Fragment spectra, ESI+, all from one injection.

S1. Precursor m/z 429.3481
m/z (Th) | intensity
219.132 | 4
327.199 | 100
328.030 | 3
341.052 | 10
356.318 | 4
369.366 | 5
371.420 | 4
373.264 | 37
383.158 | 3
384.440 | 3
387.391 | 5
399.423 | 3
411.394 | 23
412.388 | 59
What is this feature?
Tentative composition C27H45N2O2+. This scan alone may not settle the call. Much of the strong signal is not assigned to this ion. Observed at 1528 s.

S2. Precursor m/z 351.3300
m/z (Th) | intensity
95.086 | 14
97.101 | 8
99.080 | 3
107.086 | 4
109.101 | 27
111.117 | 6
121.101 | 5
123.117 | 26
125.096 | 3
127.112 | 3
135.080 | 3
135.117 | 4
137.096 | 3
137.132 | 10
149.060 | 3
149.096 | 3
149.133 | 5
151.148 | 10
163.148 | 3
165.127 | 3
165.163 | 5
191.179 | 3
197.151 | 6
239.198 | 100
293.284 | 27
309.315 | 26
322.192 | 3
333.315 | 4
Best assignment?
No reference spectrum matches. No confident formula. Small ions: 151.148 C11H19+, 137.132 C10H17+, 123.117 C9H15+, 111.117 C8H15+, 109.101 C8H13+, 97.101 C7H13+, 95.086 C7H11+. Observed at 1530 s.

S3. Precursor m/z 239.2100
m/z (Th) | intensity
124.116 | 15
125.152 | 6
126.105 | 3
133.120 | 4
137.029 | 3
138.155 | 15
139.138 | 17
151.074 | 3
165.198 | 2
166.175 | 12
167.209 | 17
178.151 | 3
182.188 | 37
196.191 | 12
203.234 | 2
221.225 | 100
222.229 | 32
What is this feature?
The ion is C14H27N2O+. This scan alone may not settle the call. Much of the strong signal is not assigned to this ion. Observed at 1552 s.

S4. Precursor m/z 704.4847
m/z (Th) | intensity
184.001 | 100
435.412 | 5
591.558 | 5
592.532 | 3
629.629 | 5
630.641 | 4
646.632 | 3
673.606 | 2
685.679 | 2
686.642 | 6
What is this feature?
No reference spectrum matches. Formula candidates: C37H71NO9P+ (48% of fragment height). Observed at 1572 s.

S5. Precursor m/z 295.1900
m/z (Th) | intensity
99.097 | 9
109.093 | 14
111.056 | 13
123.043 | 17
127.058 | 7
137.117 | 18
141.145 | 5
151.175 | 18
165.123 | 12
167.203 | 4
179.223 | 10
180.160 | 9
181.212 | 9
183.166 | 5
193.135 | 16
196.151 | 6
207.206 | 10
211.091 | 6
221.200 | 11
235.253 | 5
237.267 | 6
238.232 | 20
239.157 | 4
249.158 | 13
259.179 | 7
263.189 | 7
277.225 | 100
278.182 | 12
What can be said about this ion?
Tentative composition C17H27O4+. This scan alone may not settle the call. Much of the strong signal is not assigned to this ion. Observed at 1582 s.

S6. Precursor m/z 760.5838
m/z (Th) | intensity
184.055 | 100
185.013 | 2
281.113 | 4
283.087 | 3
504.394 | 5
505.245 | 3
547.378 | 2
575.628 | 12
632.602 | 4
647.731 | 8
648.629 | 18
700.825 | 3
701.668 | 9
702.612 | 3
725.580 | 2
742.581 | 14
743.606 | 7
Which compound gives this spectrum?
Tentative composition C42H83NO8P+. This scan alone may not settle the call. Much of the strong signal is not assigned to this ion. Observed at 1586 s.

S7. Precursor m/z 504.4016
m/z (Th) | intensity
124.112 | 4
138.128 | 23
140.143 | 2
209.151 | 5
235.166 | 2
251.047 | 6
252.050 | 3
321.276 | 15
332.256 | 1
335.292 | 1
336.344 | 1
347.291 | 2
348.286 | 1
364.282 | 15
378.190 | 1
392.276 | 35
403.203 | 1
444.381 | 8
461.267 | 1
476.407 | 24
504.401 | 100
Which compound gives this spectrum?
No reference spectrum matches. No confident formula. Losses from the precursor: CO to 476.407, C2H4O2 to 444.381. Small ions: 138.128 C9H16N+, 124.112 C8H14N+. Observed at 1599 s.

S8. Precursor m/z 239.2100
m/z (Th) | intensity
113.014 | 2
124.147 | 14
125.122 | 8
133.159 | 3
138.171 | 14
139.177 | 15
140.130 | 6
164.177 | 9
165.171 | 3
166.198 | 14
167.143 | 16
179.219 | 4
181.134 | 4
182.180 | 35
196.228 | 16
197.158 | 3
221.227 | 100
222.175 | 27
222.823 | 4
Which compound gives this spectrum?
Tentative composition C14H27N2O+. This scan alone may not settle the call. Much of the strong signal is not assigned to this ion. Observed at 1620 s.

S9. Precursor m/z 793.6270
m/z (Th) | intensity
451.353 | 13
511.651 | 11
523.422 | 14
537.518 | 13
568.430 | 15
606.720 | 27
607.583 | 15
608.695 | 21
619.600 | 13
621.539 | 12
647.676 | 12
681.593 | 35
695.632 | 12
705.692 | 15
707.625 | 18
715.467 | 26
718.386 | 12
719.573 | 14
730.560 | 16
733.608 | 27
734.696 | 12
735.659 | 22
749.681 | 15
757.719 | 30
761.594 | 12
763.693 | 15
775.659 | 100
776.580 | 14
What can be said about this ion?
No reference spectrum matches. No confident formula. Losses from the precursor: C2H4O2 to 733.608, C3H2O3 to 707.625. Observed at 1669 s.

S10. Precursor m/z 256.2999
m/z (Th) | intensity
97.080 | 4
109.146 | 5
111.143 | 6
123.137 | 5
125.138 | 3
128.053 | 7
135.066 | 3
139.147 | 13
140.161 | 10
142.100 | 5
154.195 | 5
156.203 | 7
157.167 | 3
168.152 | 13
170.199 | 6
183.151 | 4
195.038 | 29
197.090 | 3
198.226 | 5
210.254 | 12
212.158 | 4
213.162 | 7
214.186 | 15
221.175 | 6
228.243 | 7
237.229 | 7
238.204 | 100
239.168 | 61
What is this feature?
Tentative composition C17H38N+. This scan alone may not settle the call. Much of the strong signal is not assigned to this ion. Observed at 1710 s.

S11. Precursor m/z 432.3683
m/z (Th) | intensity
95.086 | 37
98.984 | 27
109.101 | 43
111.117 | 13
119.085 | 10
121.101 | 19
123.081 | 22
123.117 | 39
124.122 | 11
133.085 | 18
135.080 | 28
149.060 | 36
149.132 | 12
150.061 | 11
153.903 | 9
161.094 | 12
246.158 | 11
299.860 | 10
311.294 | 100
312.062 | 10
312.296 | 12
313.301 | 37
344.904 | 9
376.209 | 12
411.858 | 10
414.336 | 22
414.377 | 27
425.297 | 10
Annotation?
Tentative composition C24H50NO5+. This scan alone may not settle the call. (p = 0.68). Observed at 1718 s.
Peak assignments: 311.294 = C20H39O2+; 149.132 = C11H17+; 149.060 = C9H9O2+; 135.080 = C9H11O+; 123.117 = C9H15+; 123.081 = C8H11O+; 121.101 = C9H13+; 119.085 = C9H11+; 111.117 = C8H15+; 109.101 = C8H13+; 95.086 = C7H11+

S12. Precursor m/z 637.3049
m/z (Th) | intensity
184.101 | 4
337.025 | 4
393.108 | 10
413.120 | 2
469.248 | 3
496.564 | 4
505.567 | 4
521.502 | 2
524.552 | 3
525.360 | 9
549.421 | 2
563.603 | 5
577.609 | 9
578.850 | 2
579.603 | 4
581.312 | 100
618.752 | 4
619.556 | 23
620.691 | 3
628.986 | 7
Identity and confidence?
Tentatively CC(C)(C)c1ccc(OP2(=O)OCC3(CO2)COP(=O)(Oc2ccc(C(C)(C)C)cc2C(C)(C)C)OC3)c(C(C)(C)C)c1 (C33H50O8P2, [M+H]+). This scan alone may not settle the call. (p = 0.60). Observed at 1744 s.
Peak assignments: 581.312 = C31H51O6P2+; 525.360 = C33H49O5+
Ranked candidates for C33H50O8P2 [M+H]+: CC(C)(C)c1ccc(OP2(=O)OCC3(CO2)COP(=O)(Oc2ccc(C(C)(C)C)cc2C(C)(C)C)OC3)c(C(C)(C)C)c1 0.60; other 0.40

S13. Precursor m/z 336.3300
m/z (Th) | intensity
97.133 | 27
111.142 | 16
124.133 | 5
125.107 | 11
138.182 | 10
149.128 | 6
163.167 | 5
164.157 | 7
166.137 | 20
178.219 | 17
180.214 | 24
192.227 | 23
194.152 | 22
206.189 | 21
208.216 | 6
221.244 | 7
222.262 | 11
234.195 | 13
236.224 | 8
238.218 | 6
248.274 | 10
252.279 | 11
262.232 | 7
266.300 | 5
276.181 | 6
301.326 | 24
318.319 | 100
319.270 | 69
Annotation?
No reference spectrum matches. No confident formula. Losses from the precursor: H2O to 318.319. Small ions: 125.107 C7H13N2+. Observed at 1749 s.

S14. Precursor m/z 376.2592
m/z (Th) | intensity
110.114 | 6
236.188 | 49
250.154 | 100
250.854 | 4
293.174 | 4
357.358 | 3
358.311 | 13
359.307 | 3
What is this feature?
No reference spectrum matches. Formula candidates: C21H34N3O3+ (48% of fragment height). Observed at 1786 s.

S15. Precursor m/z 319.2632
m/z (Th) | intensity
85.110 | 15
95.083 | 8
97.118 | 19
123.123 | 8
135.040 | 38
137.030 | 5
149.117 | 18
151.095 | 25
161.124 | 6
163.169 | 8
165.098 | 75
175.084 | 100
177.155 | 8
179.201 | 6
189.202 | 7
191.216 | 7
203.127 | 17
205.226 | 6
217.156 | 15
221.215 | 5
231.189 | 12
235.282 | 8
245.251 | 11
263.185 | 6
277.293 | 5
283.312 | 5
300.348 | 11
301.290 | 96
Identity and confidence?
Tentative composition C21H35O2+. Much of the strong signal is not assigned to this ion. Observed at 1790 s.

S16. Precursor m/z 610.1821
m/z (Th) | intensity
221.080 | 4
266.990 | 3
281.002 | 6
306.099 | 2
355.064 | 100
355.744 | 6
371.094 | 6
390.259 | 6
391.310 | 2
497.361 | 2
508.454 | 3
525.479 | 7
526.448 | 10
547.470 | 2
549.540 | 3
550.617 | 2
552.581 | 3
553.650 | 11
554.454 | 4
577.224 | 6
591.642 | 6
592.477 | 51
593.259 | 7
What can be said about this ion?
Reads as siloxane background ion. This scan alone may not settle the call. (p = 0.93). Observed at 1798 s.

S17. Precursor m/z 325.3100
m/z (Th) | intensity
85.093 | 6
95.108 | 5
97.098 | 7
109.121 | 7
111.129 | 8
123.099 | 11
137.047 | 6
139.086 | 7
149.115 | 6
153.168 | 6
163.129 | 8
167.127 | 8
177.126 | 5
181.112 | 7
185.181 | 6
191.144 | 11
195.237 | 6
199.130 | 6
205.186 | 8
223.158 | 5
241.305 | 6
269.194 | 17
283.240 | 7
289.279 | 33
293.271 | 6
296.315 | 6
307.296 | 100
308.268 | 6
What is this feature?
Tentative composition C21H41O2+. Observed at 1807 s.

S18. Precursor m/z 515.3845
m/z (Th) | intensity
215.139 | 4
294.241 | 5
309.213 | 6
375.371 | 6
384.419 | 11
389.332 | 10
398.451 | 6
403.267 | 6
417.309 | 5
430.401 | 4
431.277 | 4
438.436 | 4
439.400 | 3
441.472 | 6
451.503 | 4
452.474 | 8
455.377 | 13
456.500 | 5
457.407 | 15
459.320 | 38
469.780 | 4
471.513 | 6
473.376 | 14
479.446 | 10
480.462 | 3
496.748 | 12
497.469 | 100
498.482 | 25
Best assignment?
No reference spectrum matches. No confident formula. Losses from the precursor: C2H2O to 473.376, C4H8 to 459.320. Observed at 1829 s.

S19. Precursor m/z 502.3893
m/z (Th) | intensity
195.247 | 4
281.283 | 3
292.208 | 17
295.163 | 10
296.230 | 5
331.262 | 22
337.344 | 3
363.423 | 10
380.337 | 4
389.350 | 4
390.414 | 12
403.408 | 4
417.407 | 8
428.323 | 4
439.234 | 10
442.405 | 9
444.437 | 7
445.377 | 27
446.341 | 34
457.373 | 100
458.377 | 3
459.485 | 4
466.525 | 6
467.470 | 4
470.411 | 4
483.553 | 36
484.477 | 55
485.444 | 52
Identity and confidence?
Tentative composition C31H52NO4+. Much of the strong signal is not assigned to this ion. Observed at 1832 s.

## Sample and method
Organism: Homo sapiens
Instrument: LTQ Orbitrap Velos
This injection: treatment: mock infection; time: 36 h; method: lipidomics LC-MS/MS positive mode, HSS T3 column, LTQ Orbitrap Velos; material: primary human airway epithelial cells
Dataset: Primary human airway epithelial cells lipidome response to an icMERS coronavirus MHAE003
